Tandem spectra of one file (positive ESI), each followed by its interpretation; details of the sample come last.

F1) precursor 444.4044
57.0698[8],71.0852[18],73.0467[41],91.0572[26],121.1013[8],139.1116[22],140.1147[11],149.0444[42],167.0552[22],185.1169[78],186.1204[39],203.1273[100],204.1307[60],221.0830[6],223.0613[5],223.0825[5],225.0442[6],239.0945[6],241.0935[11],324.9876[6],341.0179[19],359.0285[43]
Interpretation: Likely formula C26H50O4 ([M+NH4]+, ion C26H54NO4+). Some main peaks are unassigned, so the spectrum may be mixed. Retention time: 30.9 min.

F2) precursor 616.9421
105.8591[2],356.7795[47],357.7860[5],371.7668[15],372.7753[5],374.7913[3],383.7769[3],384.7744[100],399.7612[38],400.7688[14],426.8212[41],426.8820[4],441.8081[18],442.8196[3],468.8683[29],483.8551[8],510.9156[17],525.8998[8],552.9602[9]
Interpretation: Reads as inorganic or metal-containing ion. Retention time: 31.1 min.

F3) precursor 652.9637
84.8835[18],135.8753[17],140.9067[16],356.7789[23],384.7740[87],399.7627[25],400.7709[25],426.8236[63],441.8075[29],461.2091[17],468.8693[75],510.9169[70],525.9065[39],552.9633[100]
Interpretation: Reads as inorganic or metal-containing ion. Retention time: 30.9 min.

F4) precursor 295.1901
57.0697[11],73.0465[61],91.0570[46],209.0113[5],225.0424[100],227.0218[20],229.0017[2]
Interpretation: Reads as siloxane background ion. Retention time: 31.1 min.

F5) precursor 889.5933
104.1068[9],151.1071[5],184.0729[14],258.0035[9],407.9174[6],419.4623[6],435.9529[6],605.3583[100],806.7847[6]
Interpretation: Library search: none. No formula scored well. Low-mass fragments fit 151.1071 C5H15N2O3+, 104.1068 C5H14NO+. Retention time: 30.8 min.

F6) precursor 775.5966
86.0962[8] "C5H12N+",146.9816[41],184.0732[51] "C5H15NO4P+",185.0766[8],186.0778[4],315.3086[3],316.3115[2],571.5527[7] "C38H71N2O+",592.5270[3],593.5320[17],612.6086[5],652.6008[100],717.5266[7]
Interpretation: Likely formula C42H80NO8P ([M+NH4]+, ion C42H84N2O8P+). Retention time: 30.9 min.

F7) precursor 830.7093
86.0962[6] "C5H12N+",124.9995[3],146.9814[3],184.0731[100] "C5H15NO4P+",185.0765[29],186.0777[19],187.0806[2],647.5038[8]
Interpretation: Probably SM 42:2;O2, C47H93N2O6P, as [M+NH4]+. This ion alone may not settle the call. Retention time: 31.1 min.

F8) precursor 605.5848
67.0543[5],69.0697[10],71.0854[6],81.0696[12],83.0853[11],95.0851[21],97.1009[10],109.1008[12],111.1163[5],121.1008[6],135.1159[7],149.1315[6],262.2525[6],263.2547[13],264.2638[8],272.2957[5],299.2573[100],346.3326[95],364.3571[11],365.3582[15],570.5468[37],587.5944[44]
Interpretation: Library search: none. No formula scored well. Neutral losses: H2O + NH3 to 570.5468. Low-mass fragments fit 149.1315 C11H17+, 135.1159 C10H15+, 121.1008 C9H13+, 111.1163 C8H15+, 109.1008 C8H13+, 97.1009 C7H13+, 95.0851 C7H11+, 83.0853 C6H11+, 81.0696 C6H9+, 71.0854 C5H11+, 69.0697 C5H9+. Retention time: 31.2 min.

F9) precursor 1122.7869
90.0025[5],252.2677[13] "C17H34N+",264.2682[100] "C18H34N+",265.8815[10],282.2768[11],391.0028[11],600.6138[18],618.6187[40] "C41H80NO2+"
Interpretation: Likely formula C59H111NO18 ([M+H]+, ion C59H112NO18+). Likely class: Sphingolipids. Retention time: 31.0 min.
Possible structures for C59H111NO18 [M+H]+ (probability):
  CCCCCCCCCCCCCC=CC(O)C(COC1OC(CO)C(OC2OC(CO)C(OC3OC(CO)C(O)C(O)C3O)C(O)C2O)C(O)C1O)NC(=O)CCCCCCCCCCCCCCCCCCCCCC 0.12
  iGb3Cer d18:1/23:0, CCCCCCCCCCCCCC=CC(O)C(COC1OC(CO)C(OC2OC(CO)C(O)C(OC3OC(CO)C(O)C(O)C3O)C2O)C(O)C1O)NC(=O)CCCCCCCCCCCCCCCCCCCCCC 0.10
  CCCCCCCCCCCCCC=CC(O)C(COC1OC(COC2OC(CO)C(OC3OC(CO)C(O)C(O)C3O)C(O)C2O)C(O)C(O)C1O)NC(=O)CCCCCCCCCCCCCCCCCCCCCC (in silico) 0.09
  CCCCCCCCCCCCCCC=CC(O)C(COC1OC(COC2OC(CO)C(OC3OC(CO)C(O)C(O)C3O)C(O)C2O)C(O)C(O)C1O)NC(=O)CCCCCCCCCCCCCCCCCCCCC 0.03
  not listed 0.66

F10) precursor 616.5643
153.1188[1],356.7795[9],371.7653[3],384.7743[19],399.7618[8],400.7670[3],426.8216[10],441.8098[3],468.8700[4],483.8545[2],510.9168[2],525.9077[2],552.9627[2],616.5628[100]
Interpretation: Reads as inorganic or metal-containing ion. Retention time: 31.0 min.

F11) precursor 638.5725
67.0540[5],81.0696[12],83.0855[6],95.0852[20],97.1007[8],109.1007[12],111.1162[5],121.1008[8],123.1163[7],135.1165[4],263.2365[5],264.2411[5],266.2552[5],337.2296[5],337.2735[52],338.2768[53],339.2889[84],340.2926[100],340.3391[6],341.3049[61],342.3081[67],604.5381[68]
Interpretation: The ion is C39H76NO5+. Retention time: 30.8 min.

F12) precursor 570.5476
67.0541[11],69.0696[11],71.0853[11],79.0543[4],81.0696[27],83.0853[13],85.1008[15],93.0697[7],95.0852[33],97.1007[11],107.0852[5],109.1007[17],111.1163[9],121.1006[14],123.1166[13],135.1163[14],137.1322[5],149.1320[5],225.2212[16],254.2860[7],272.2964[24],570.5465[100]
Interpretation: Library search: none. No formula scored well. Low-mass fragments fit 149.1320 C11H17+, 137.1322 C10H17+, 135.1163 C10H15+, 123.1166 C9H15+, 121.1006 C9H13+, 111.1163 C8H15+, 109.1007 C8H13+, 107.0852 C8H11+, 97.1007 C7H13+, 95.0852 C7H11+, 93.0697 C7H9+, 85.1008 C6H13+, 83.0853 C6H11+, 81.0696 C6H9+, 79.0543 C6H7+, 71.0853 C5H11+, 69.0696 C5H9+, 67.0541 C5H7+. Retention time: 31.0 min.

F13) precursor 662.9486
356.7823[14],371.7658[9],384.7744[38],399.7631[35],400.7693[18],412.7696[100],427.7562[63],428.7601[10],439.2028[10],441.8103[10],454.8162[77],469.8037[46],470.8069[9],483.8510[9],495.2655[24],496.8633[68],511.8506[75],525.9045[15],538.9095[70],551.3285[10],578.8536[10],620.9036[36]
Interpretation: Reads as inorganic or metal-containing ion. Retention time: 31.1 min.

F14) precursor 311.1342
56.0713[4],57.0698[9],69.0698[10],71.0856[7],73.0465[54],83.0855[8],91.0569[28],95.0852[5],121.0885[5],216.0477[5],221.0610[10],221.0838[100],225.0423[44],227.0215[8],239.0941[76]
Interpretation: Reads as siloxane background ion. Retention time: 30.9 min.

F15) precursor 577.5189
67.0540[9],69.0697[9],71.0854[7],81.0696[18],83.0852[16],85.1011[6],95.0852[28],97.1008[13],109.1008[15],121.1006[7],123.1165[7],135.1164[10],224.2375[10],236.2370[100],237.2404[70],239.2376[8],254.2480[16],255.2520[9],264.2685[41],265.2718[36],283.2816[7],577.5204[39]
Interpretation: Tentative composition C37H69O4+. A better scan would help confirm this. Some main peaks are unassigned, so the spectrum may be mixed. Retention time: 31.0 min.

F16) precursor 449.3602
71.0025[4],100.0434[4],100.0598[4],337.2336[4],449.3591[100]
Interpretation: Tentative composition C26H50NaO4+. Retention time: 31.1 min.

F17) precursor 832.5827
73.0467[5],86.0963[13] "C5H12N+",146.9815[23],149.0447[8] "C5H9O5+",167.0547[4],184.0731[100] "C5H15NO4P+",185.0762[4],221.0844[9],225.0435[5],239.0950[9],281.0515[8],285.0093[7],299.0619[21],341.0182[3],341.3042[4],355.0700[44],359.0288[12],415.0371[6],429.0893[5],627.5333[5] "C41H71O4+",649.5167[55],773.5099[12] "C45H74O8P+ (C3H9N lost)"
Interpretation: Probably PC 40:7, C48H82NO8P, as [M+H]+. A better scan would help confirm this. Retention time: 31.2 min.

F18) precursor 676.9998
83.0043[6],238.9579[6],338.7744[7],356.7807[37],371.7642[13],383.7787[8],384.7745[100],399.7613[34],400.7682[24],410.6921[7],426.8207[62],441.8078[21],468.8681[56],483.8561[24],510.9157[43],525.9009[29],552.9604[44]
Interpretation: Reads as inorganic or metal-containing ion. Retention time: 31.0 min.

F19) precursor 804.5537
81.0376[4],86.0960[23] "C5H12N+",99.9343[5],146.9812[57],173.0061[4],184.0728[89] "C5H15NO4P+",185.0763[11],262.2953[5],600.5028[8],621.4845[11],622.4878[100],681.5760[7],746.4833[21] "C43H71O8P+•"
Interpretation: Probably PC 38:7, C46H78NO8P, as [M+H]+. Retention time: 31.0 min.

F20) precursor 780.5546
86.0963[19] "C5H12N+",146.9815[56],184.0730[100] "C5H15NO4P+",465.2386[3],575.5016[19] "C37H67O4+",597.4835[59] "C32H70O7P+ (C12H9NO lost)",721.4750[19],780.5481[16] "C44H79NO8P+ (precursor)"
Interpretation: Probably PC 36:5, C44H78NO8P, as [M+H]+. Retention time: 31.0 min.

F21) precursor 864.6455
86.0962[21] "C5H12N+",124.9995[3],146.9814[46] "C2H5NaO4P+",184.0731[100],355.2451[3],659.6002[18] "C46H77NO+•",681.5812[43] "C45H77O4+ (C3H15NNaO4P lost)",805.5771[14],864.6476[12] "C48H92NNaO8P+ (precursor)"
Interpretation: Tentative composition C48H92NNaO8P+. Likely class: Glycerophospholipids. Retention time: 30.9 min.

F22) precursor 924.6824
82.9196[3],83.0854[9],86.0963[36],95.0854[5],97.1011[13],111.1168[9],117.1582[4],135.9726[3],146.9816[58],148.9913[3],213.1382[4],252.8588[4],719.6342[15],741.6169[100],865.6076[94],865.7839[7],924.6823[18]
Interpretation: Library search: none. No formula scored well. Neutral losses: C3H9N to 865.6076. Low-mass fragments fit 111.1168 C8H15+, 97.1011 C7H13+, 86.0963 C5H12N+, 83.0854 C6H11+. Commonly read as 86.0963 (leucine or isoleucine immonium), though other structures fit. Retention time: 31.1 min.

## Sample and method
Organism or sample type: Homo sapiens
Acquired on: Orbitrap Eclipse
Study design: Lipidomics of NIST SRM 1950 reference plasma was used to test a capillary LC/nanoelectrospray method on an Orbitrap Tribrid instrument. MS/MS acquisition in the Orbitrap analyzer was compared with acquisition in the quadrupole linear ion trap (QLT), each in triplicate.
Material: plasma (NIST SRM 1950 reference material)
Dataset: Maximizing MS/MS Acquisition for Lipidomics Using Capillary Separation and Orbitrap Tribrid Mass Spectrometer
